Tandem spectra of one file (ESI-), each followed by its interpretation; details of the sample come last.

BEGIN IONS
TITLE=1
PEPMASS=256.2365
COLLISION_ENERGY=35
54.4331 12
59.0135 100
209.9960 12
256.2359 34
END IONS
The ion is C16H31O2-. The selected precursor is its M+1 isotope peak. It comes off at 17.3 min.

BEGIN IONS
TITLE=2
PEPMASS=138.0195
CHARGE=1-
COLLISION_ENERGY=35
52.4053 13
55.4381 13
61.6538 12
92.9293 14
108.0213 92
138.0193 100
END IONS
The ion is C6H4NO3-. This scan alone may not settle the call. It comes off at 17.3 min.

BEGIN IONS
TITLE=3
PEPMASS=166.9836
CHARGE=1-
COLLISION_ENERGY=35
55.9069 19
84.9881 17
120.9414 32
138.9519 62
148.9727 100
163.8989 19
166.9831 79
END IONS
Likely inorganic or metal-containing ion. This scan alone may not settle the call. It comes off at 17.3 min.

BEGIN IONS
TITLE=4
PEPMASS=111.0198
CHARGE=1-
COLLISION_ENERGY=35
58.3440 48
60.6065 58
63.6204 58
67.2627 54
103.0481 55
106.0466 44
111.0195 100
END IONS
Ion formula probably C4H3N2O2-. This scan alone may not settle the call. Some main peaks are unassigned, so the spectrum may be mixed. It comes off at 17.3 min.

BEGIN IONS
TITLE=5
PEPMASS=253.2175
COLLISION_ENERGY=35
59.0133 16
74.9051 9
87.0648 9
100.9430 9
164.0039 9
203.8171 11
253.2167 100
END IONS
Ion formula probably C16H29O2-. It comes off at 17.3 min.

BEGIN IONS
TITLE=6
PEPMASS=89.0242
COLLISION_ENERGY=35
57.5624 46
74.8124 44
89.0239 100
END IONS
The ion is C3H5O3-. May be an in-source fragment. It comes off at 17.3 min.

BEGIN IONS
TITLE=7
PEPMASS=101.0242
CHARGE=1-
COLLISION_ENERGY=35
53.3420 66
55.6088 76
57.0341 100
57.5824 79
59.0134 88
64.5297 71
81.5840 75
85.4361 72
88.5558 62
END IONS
The ion is C4H5O3-. Some main peaks are unassigned, so the spectrum may be mixed. It comes off at 17.3 min.

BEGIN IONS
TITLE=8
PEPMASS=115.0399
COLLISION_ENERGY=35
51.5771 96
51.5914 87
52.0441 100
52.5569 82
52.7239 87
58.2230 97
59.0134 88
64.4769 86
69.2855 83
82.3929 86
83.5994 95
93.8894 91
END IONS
The ion is C5H7O3-. This scan alone may not settle the call. Some main peaks are unassigned, so the spectrum may be mixed. It comes off at 17.3 min.

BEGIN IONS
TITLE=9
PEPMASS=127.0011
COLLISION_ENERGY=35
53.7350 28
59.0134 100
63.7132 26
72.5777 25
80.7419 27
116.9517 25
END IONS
Ion formula probably C3H4NaO4-. Another ion of the same compound would help confirm this. Some main peaks are unassigned, so the spectrum may be mixed. It comes off at 17.3 min.

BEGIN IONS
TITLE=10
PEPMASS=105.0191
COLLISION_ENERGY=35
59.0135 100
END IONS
Ion formula probably C3H5O4-. It comes off at 17.3 min.
Peak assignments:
59.0135 C2H3O2- loss of CH2O2

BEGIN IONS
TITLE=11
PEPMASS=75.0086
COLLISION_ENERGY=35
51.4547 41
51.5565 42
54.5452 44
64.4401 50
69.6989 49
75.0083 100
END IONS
Ion formula probably C2H3O3-. May be an in-source fragment. Some main peaks are unassigned, so the spectrum may be mixed. It comes off at 17.4 min.

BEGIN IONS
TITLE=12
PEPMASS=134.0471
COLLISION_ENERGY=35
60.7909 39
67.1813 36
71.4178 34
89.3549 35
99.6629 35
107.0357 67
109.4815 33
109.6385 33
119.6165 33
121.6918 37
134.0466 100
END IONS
The ion is C5H4N5-. This scan alone may not settle the call. Some main peaks are unassigned, so the spectrum may be mixed. It comes off at 17.4 min.

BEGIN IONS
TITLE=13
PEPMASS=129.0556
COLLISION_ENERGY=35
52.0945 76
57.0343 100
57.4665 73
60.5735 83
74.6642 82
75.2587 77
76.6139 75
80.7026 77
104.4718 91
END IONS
The ion is C6H9O3-. This scan alone may not settle the call. Some main peaks are unassigned, so the spectrum may be mixed. It comes off at 17.4 min.

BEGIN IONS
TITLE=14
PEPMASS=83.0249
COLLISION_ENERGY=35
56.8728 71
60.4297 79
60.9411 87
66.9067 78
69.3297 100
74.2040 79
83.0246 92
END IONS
Ion formula probably C3H3N2O-. This scan alone may not settle the call. Some main peaks are unassigned, so the spectrum may be mixed. It comes off at 17.4 min.

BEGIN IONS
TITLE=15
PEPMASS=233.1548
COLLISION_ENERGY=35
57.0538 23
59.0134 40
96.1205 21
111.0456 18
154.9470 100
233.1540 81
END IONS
Ion formula probably C15H21O2-. Some main peaks are unassigned, so the spectrum may be mixed. It comes off at 17.4 min.

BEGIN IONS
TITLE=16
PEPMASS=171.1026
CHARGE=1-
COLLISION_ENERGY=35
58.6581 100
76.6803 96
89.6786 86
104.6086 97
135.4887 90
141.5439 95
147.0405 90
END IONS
Ion formula probably C9H15O3-. This scan alone may not settle the call. Some main peaks are unassigned, so the spectrum may be mixed. It comes off at 17.4 min.

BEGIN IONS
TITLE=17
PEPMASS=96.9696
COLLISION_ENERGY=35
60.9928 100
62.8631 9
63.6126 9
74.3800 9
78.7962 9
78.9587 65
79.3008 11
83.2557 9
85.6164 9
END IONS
Ion CH2ClO3-, likely [M-H]- of CH3ClO3; structure open. This scan alone may not settle the call. It comes off at 17.4 min.
Peak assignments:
60.9928 CHO3- loss of HCl
78.9587 CClO2- loss of H2O
Ranked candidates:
chloromethanetriol, OC(O)(O)Cl as [M-H]- 0.28
Carbonic acid, O=C(O)O as [M+Cl]- 0.09
not listed 0.63

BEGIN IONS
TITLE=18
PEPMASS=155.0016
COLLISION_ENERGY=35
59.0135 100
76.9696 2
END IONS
Ion formula probably C3H7O5S-. This spectrum alone may not be enough to confirm it. It comes off at 17.4 min.
Peak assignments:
59.0135 C2H3O2- loss of CH4O3S
Ranked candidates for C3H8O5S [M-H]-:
LLQ, O=S(=O)(O)CC(O)CO 0.45
2,2-dihydroxypropane-1-sulfonic acid, CC(O)(O)CS(=O)(=O)O 0.03
not listed 0.52

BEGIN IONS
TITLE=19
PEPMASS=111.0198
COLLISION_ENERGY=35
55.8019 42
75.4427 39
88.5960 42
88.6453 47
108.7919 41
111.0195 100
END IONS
Ion formula probably C4H3N2O2-. This scan alone may not settle the call. Some main peaks are unassigned, so the spectrum may be mixed. It comes off at 17.4 min.

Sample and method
Organism: Vibrio cholerae
Mass spectrometer: Thermo Fusion Orbitrap
Study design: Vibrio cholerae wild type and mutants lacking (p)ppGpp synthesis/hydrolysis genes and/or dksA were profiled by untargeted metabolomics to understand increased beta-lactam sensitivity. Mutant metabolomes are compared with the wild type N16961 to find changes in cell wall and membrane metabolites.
Material: bacterial cells
Strain: N16961 background
Method: hilic neg
This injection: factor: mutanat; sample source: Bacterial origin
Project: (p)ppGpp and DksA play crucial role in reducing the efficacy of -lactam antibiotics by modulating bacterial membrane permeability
